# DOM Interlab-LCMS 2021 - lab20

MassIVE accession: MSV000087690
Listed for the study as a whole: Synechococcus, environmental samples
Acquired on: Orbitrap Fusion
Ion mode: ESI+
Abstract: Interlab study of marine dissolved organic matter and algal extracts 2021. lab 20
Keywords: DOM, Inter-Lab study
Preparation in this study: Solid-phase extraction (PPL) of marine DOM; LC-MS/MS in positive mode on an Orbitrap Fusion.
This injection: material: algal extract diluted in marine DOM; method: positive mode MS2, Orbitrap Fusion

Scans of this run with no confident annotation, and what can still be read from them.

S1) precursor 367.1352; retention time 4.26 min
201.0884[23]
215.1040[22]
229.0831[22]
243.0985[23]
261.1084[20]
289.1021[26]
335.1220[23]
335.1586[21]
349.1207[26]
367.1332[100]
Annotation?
Likely formula C18H22O8 ([M+H]+, ion C18H23O8+). Confidence 0.92.
Peak formulas, by exact mass: 201.0884: C13H13O2+ | 215.1040: C14H15O2+ | 229.0831: C14H13O3+ | 243.0985: C15H15O3+ | 261.1084: C15H17O4+ | 367.1332: C18H23O8+ (precursor)

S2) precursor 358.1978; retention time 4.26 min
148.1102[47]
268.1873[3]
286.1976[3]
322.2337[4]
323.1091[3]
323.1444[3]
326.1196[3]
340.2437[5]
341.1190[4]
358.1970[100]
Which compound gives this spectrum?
Ion formula probably C21H28NO4+. Confidence 0.67.
Peak formulas, by exact mass: 148.1102: C10H14N+ | 358.1970: C21H28NO4+ (precursor)

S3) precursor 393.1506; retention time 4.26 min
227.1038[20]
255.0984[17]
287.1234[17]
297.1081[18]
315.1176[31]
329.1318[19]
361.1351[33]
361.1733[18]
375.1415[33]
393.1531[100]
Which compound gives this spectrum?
No formula scored well. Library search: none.

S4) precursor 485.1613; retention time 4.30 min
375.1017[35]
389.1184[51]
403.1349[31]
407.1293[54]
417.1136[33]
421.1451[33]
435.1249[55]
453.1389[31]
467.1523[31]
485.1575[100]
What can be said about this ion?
Ion formula probably C22H29O12+. Confidence 0.78.
Peak formulas, by exact mass: 389.1184: C20H21O8+ (C2H8O4 lost) | 403.1349: C21H23O8+ (CH6O4 lost) | 407.1293: C20H23O9+ (C2H6O3 lost) | 417.1136: C21H21O9+ (CH8O3 lost) | 421.1451: C21H25O9+ (CH2O2 + H2O lost) | 485.1575: C22H29O12+ (precursor)
Ranked candidates for C22H28O12 [M+H]+: COC(=O)C12OCC34C(CC(C(C)=O)C(C)(CC(=O)O)C3C(O)C1O)OC(=O)C(OC(C)=O)C24: 0.24 | something else: 0.76

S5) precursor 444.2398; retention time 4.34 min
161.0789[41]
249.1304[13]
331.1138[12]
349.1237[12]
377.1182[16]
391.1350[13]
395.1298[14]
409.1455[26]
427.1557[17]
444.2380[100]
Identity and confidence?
Fragments with one fitting formula: 161.0789 C7H13O4+. No formula scored well. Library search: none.

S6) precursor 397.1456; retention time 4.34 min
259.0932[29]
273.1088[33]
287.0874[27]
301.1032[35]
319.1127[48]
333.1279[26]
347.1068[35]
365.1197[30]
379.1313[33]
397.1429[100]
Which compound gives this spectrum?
Likely formula C19H24O9 ([M+H]+, ion C19H25O9+). Confidence 0.97.
Peak formulas, by exact mass: 259.0932: C15H15O4+ | 273.1088: C16H17O4+ | 287.0874: C16H15O5+ | 301.1032: C17H17O5+ (C2H8O4 lost) | 365.1197: C18H21O8+ (CH4O lost) | 397.1429: C19H25O9+ (precursor)

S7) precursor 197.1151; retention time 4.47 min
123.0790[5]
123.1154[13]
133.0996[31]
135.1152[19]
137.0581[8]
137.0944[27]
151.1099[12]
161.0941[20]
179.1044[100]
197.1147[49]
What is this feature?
Likely Loliolide, CC1(C)CC(O)CC2(C)OC(=O)C=C12 (C11H16O3, [M+H]+). Likely class: Benzofurans. Confidence 0.84.
Peak formulas, by exact mass: 123.0790: C8H11O+ (C3H6O2 lost) | 123.1154: C9H15+ (C2H2O3 lost) | 133.0996: C10H13+ (CH2O2 + H2O lost) | 135.1152: C10H15+ (CH2O3 lost) | 137.0581: C8H9O2+ (C3H8O lost) | 137.0944: C9H13O+ (C2H4O2 lost) | 151.1099: C10H15O+ (CH2O2 lost) | 161.0941: C11H13O+ (2 H2O lost) | 179.1044: C11H15O2+ (H2O lost) | 197.1147: C11H17O3+ (precursor)
Ranked candidates for C11H16O3 [M+H]+: Loliolide, CC1(C)CC(O)CC2(C)OC(=O)C=C12: 0.84 | something else: 0.16

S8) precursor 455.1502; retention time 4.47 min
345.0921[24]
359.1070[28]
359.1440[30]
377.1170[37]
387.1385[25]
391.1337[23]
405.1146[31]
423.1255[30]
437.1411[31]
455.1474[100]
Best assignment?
Likely formula C21H26O11 ([M+H]+, ion C21H27O11+). Confidence 0.84.
Peak formulas, by exact mass: 345.0921: C18H17O7+ | 359.1440: C20H23O6+ (CH4O5 lost) | 391.1337: C20H23O8+ (CH2O2 + H2O lost) | 405.1146: C20H21O9+ (CH6O2 lost) | 455.1474: C21H27O11+ (precursor)

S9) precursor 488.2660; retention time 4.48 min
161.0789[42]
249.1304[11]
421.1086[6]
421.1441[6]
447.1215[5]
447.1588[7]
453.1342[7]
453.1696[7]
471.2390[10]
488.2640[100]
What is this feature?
Neutral losses: NH3 to 471.2390. Fragments with one fitting formula: 161.0789 C7H13O4+. Tentative formulas, best first: C20H42NO12+ (score 0.20, explains 30%). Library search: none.

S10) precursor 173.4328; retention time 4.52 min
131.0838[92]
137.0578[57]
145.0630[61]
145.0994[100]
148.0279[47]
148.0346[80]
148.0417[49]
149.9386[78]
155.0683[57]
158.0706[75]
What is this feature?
No formula scored well. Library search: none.

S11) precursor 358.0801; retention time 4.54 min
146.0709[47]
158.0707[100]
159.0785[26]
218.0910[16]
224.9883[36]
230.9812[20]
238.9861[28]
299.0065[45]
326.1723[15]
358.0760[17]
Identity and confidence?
Probably not a sample metabolite as such: calcium adduct ion, CaC10H24NO8S+. Confidence 0.54.

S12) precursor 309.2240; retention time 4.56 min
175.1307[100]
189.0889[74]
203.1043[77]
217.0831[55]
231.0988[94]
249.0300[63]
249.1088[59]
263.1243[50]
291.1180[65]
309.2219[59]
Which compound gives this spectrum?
The ion is C15H33O6+. A better scan would help confirm this. Some main peaks are unassigned, so the spectrum may be mixed.

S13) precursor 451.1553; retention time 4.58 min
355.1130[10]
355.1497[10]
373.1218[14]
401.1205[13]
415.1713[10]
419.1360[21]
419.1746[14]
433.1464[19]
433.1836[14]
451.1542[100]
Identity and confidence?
The ion is C22H27O10+.

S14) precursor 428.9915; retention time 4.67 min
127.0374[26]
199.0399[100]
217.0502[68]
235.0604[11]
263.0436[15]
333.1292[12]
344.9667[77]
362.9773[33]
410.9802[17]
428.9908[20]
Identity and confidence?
Neutral losses: H2O to 410.9802. Fragments with one fitting formula: 127.0374 C6H7O3+. No formula scored well. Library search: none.

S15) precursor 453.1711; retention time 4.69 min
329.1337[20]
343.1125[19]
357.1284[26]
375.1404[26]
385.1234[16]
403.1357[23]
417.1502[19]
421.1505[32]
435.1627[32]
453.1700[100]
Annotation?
Likely formula C22H28O10 ([M+H]+, ion C22H29O10+).

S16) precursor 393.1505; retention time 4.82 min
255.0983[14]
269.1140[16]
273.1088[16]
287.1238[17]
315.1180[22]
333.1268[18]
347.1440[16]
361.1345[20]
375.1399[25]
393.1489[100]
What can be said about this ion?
Likely formula C20H24O8 ([M+H]+, ion C20H25O8+). Confidence 0.85.
Peak formulas, by exact mass: 255.0983: C16H15O3+ | 269.1140: C17H17O3+ | 273.1088: C16H17O4+ | 287.1238: C17H19O4+ | 315.1180: C18H19O5+ (C2H6O3 lost) | 347.1440: C19H23O6+ (CH2O2 lost) | 375.1399: C20H23O7+ (H2O lost) | 393.1489: C20H25O8+ (precursor)

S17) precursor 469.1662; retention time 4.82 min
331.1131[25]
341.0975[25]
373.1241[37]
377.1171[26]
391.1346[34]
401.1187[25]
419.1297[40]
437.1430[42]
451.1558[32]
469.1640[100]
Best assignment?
Ion formula probably C22H29O11+. Confidence 0.75.
Peak formulas, by exact mass: 331.1131: C18H19O6+ | 341.0975: C19H17O6+ | 373.1241: C20H21O7+ (C2H8O4 lost) | 391.1346: C20H23O8+ (C2H6O3 lost) | 401.1187: C21H21O8+ (CH8O3 lost) | 419.1297: C21H23O9+ (CH6O2 lost) | 451.1558: C22H27O10+ (H2O lost) | 469.1640: C22H29O11+ (precursor)

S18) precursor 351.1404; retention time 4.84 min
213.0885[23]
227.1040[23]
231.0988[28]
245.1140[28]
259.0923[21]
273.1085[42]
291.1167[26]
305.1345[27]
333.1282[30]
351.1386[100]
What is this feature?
Likely formula C18H22O7 ([M+H]+, ion C18H23O7+). Confidence 0.71.
Peak formulas, by exact mass: 213.0885: C14H13O2+ | 227.1040: C15H15O2+ | 231.0988: C14H15O3+ | 245.1140: C15H17O3+ | 273.1085: C16H17O4+ (C2H6O3 lost) | 305.1345: C17H21O5+ (CH2O2 lost) | 351.1386: C18H23O7+ (precursor)

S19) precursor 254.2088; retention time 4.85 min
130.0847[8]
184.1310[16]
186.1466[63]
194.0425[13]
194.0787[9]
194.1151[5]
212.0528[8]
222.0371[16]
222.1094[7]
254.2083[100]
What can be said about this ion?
Ion formula probably C15H28NO2+. Confidence 0.82.
Peak formulas, by exact mass: 130.0847: C6H12NO2+ | 184.1310: C10H18NO2+ (C5H10 lost) | 186.1466: C10H20NO2+ (C5H8 lost) | 254.2083: C15H28NO2+ (precursor)

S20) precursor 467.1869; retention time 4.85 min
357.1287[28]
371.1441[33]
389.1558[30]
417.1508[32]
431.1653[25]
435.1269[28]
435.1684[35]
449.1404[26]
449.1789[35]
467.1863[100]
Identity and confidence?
Likely formula C23H30O10 ([M+H]+, ion C23H31O10+). Confidence 0.83.
Peak formulas, by exact mass: 357.1287: C20H21O6+ | 371.1441: C21H23O6+ (C2H8O4 lost) | 389.1558: C21H25O7+ (C2H6O3 lost) | 417.1508: C22H25O8+ (CH6O2 lost) | 431.1653: C23H27O8+ (2 H2O lost) | 467.1863: C23H31O10+ (precursor)

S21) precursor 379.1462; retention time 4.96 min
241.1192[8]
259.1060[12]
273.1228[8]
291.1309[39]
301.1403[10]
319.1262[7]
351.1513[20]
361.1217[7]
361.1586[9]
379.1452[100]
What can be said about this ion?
Ion formula probably C18H23N2O7+. Confidence 0.89.
Peak formulas, by exact mass: 241.1192: C16H17O2+ | 291.1309: C15H19N2O4+ (C3H4O3 lost) | 319.1262: C16H19N2O5+ (C2H4O2 lost) | 351.1513: C17H23N2O6+ (CO lost) | 379.1452: C18H23N2O7+ (precursor)

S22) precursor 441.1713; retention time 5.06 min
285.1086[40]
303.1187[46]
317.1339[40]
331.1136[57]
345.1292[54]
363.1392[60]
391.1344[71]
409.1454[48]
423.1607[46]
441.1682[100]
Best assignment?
Likely formula C21H28O10 ([M+H]+, ion C21H29O10+). Confidence 0.86.
Peak formulas, by exact mass: 303.1187: C17H19O5+ | 317.1339: C18H21O5+ | 331.1136: C18H19O6+ | 345.1292: C19H21O6+ (C2H8O4 lost) | 363.1392: C19H23O7+ (C2H6O3 lost) | 391.1344: C20H23O8+ (CH6O2 lost) | 409.1454: C20H25O9+ (CH4O lost) | 423.1607: C21H27O9+ (H2O lost) | 441.1682: C21H29O10+ (precursor)

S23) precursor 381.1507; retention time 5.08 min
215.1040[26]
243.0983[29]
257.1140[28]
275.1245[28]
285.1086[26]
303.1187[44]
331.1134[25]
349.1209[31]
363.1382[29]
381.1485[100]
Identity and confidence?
Likely formula C19H24O8 ([M+H]+, ion C19H25O8+). Confidence 0.86.
Peak formulas, by exact mass: 215.1040: C14H15O2+ | 243.0983: C15H15O3+ | 257.1140: C16H17O3+ | 275.1245: C16H19O4+ | 285.1086: C17H17O4+ (C2H8O4 lost) | 303.1187: C17H19O5+ (C2H6O3 lost) | 331.1134: C18H19O6+ (CH6O2 lost) | 381.1485: C19H25O8+ (precursor)

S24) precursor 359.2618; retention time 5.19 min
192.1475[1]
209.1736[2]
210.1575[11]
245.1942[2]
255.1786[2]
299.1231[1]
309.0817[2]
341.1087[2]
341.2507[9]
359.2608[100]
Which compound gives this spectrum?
Ion formula probably C17H35N4O4+. Confidence 0.56.
Peak formulas, by exact mass: 192.1475: C11H18N3+ | 209.1736: C11H21N4+ | 210.1575: C11H20N3O+ | 245.1942: C11H25N4O2+ | 255.1786: C12H23N4O2+ | 341.2507: C17H33N4O3+ (H2O lost) | 359.2608: C17H35N4O4+ (precursor)

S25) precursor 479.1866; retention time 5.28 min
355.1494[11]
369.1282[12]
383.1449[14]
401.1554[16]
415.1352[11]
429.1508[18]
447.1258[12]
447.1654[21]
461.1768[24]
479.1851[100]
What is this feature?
The ion is C24H31O10+. Confidence 0.91.
Peak formulas, by exact mass: 355.1494: C21H23O5+ | 369.1282: C21H21O6+ | 383.1449: C22H23O6+ (C2H8O4 lost) | 401.1554: C22H25O7+ (C2H6O3 lost) | 415.1352: C22H23O8+ (C2H8O2 lost) | 429.1508: C23H25O8+ (CH6O2 lost) | 479.1851: C24H31O10+ (precursor)

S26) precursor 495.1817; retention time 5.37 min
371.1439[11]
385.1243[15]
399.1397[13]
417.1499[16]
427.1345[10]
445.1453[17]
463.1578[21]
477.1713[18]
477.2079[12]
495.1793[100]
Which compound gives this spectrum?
Ion formula probably C24H31O11+. Confidence 0.81.
Peak formulas, by exact mass: 371.1439: C21H23O6+ | 385.1243: C21H21O7+ | 399.1397: C22H23O7+ (C2H8O4 lost) | 417.1499: C22H25O8+ (C2H6O3 lost) | 427.1345: C23H23O8+ (CH8O3 lost) | 445.1453: C23H25O9+ (CH6O2 lost) | 477.1713: C24H29O10+ (H2O lost) | 495.1793: C24H31O11+ (precursor)

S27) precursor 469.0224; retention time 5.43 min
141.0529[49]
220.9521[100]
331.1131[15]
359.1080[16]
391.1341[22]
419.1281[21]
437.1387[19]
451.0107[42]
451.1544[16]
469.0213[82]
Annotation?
Neutral losses: H2O to 451.0107. Fragments with one fitting formula: 141.0529 C7H9O3+. No formula scored well. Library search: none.

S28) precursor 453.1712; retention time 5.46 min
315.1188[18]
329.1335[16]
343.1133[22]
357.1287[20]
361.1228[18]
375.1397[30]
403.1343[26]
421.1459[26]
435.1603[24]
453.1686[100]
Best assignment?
Likely formula C22H28O10 ([M+H]+, ion C22H29O10+). Confidence 0.83.
Peak formulas, by exact mass: 315.1188: C18H19O5+ | 329.1335: C19H21O5+ | 343.1133: C19H19O6+ | 357.1287: C20H21O6+ (C2H8O4 lost) | 361.1228: C19H21O7+ (C3H8O3 lost) | 375.1397: C20H23O7+ (C2H6O3 lost) | 403.1343: C21H23O8+ (CH6O2 lost) | 435.1603: C22H27O9+ (H2O lost) | 453.1686: C22H29O10+ (precursor)

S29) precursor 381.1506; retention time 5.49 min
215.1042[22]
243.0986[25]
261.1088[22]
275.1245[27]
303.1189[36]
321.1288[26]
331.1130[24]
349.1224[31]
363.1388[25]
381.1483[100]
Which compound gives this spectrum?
Likely formula C19H24O8 ([M+H]+, ion C19H25O8+). Confidence 0.87.
Peak formulas, by exact mass: 215.1042: C14H15O2+ | 243.0986: C15H15O3+ | 261.1088: C15H17O4+ | 275.1245: C16H19O4+ | 303.1189: C17H19O5+ (C2H6O3 lost) | 321.1288: C17H21O6+ (C2H4O2 lost) | 331.1130: C18H19O6+ (CH6O2 lost) | 363.1388: C19H23O7+ (H2O lost) | 381.1483: C19H25O8+ (precursor)

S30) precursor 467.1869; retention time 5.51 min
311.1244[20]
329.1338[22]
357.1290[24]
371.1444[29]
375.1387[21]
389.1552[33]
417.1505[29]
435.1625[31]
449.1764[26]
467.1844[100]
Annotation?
Likely formula C23H30O10 ([M+H]+, ion C23H31O10+). Confidence 0.85.
Peak formulas, by exact mass: 329.1338: C19H21O5+ | 357.1290: C20H21O6+ | 371.1444: C21H23O6+ (C2H8O4 lost) | 375.1387: C20H23O7+ (C3H8O3 lost) | 389.1552: C21H25O7+ (C2H6O3 lost) | 417.1505: C22H25O8+ (CH6O2 lost) | 449.1764: C23H29O9+ (H2O lost) | 467.1844: C23H31O10+ (precursor)

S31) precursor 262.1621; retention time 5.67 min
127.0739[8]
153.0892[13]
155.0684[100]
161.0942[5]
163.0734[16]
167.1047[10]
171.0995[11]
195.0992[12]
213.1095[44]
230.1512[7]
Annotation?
Likely formula C12H20O5 ([M+NH4]+, ion C12H24NO5+). Confidence 0.95.
Peak formulas, by exact mass: 127.0739: C7H11O2+ | 153.0892: C9H13O2+ | 161.0942: C11H13O+ | 163.0734: C10H11O2+ (C2H13NO3 lost) | 167.1047: C10H15O2+ (C2H9NO3 lost) | 171.0995: C9H15O3+ (C3H9NO2 lost) | 195.0992: C11H15O3+ (CH9NO2 lost) | 213.1095: C11H17O4+ (CH7NO lost)

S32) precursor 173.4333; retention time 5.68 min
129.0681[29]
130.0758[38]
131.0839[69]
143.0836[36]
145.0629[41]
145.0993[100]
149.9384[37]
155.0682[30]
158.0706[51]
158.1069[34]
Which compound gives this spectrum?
No formula scored well. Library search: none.

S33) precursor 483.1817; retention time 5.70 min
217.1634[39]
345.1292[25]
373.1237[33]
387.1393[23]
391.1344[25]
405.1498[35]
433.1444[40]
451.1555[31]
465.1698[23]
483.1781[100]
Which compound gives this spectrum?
Likely formula C23H30O11 ([M+H]+, ion C23H31O11+). Confidence 0.84.
Peak formulas, by exact mass: 345.1292: C19H21O6+ | 373.1237: C20H21O7+ | 387.1393: C21H23O7+ (C2H8O4 lost) | 391.1344: C20H23O8+ (C3H8O3 lost) | 405.1498: C21H25O8+ (C2H6O3 lost) | 433.1444: C22H25O9+ (CH6O2 lost) | 451.1555: C22H27O10+ (CH4O lost) | 465.1698: C23H29O10+ (H2O lost) | 483.1781: C23H31O11+ (precursor)

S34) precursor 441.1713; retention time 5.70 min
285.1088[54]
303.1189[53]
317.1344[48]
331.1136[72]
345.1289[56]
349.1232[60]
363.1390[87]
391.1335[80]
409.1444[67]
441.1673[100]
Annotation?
Neutral losses: CH4O to 409.1444. No formula scored well. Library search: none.
